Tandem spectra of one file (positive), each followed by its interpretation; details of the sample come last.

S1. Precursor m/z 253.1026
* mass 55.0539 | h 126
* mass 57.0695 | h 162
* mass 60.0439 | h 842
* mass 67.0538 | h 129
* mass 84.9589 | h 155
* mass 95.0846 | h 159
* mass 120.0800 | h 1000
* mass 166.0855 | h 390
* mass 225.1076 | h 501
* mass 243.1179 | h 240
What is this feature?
Candidate ion formulas, none certain: C9H21N2O2S2+ (score 0.09, explains 70%). Losses from the precursor: CO to 225.1076. Small ions: 95.0846 C7H11+, 67.0538 C5H7+, 60.0439 C2H6NO+, 57.0695 C4H9+, 55.0539 C4H7+. tR 6.3 min.

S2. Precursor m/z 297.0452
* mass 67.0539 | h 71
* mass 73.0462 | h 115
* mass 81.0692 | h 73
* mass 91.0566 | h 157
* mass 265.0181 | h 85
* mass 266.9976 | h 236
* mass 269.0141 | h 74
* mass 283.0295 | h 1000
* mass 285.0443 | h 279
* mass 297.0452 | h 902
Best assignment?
Candidate ion formulas, none certain: C10H9N4O7+ (score 0.17, explains 59%). Small ions: 81.0692 C6H9+, 67.0539 C5H7+. tR 6.3 min.

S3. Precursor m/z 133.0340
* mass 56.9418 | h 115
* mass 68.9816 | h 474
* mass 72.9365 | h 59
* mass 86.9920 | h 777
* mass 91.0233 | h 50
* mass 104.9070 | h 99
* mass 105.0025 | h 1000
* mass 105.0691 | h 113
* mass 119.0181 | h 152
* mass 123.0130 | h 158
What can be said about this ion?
Reads as magnesium adduct ion (MgC3H9O4+). tR 6.3 min.

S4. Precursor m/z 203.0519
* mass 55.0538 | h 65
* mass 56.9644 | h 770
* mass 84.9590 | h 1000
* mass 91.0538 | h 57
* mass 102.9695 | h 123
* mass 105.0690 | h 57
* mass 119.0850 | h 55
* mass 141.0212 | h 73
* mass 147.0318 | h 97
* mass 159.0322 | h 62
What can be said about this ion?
Reads as calcium adduct ion (CaC6H15N2OS+). tR 6.3 min.

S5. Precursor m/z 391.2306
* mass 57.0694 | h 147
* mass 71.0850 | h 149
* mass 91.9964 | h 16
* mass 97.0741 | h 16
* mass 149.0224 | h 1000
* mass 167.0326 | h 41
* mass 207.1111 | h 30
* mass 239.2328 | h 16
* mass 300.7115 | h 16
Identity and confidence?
Likely N-[3-(2-oxopyrrolidin-1-yl)propyl]acetamide, CC(=O)NCCCN1CCCC1=O (C9H16N2O2, [2M+Na]+). Likely class: Pyrrolidines. This ion alone may not settle the call. tR 6.3 min.
Annotated peaks: 57.0694 C4H9+ | 71.0850 C5H11+ | 149.0224 C8H5O3+

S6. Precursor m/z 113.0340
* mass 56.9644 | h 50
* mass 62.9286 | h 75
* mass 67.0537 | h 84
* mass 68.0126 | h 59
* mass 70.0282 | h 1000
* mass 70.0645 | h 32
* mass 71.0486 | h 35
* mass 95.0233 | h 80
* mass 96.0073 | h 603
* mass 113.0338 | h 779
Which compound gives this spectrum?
[M+H]+ of C4H4N2O2; best candidate, uncertain: Uracil, O=c1cc[nH]c(=O)[nH]1. Likely class: Diazines. tR 6.3 min.
Annotated peaks: 68.0126 C3H2NO+ (loss of CH3NO) | 70.0282 C3H4NO+ (loss of HNCO) | 95.0233 C4H3N2O+ (loss of H2O) | 96.0073 C4H2NO2+ (loss of NH3) | 113.0338 C4H5N2O2+ (precursor)
Possible structures for C4H4N2O2 [M+H]+ (probability): Uracil, O=c1cc[nH]c(=O)[nH]1: 0.61 | not listed: 0.39

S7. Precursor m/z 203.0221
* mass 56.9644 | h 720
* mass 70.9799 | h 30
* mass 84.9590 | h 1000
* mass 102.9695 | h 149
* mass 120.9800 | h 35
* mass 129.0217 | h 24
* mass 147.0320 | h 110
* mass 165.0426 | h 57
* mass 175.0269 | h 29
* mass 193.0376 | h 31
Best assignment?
Reads as calcium adduct ion (CaC6H11O5+). tR 6.3 min.

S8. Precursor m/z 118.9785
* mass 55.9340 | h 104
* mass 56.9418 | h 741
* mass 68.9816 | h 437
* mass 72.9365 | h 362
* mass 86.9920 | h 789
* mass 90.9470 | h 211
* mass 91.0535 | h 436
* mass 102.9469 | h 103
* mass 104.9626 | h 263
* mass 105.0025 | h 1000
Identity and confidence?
Reads as iron adduct ion (FeC2H7O2+). tR 6.3 min.

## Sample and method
Sample origin: Homo sapiens
MS platform: Orbitrap Fusion Lumos
Material: plasma (NIST SRM 1950)
Extract: cold ethanol protein precipitation
Method: C18 HSS T3, positive mode
Project: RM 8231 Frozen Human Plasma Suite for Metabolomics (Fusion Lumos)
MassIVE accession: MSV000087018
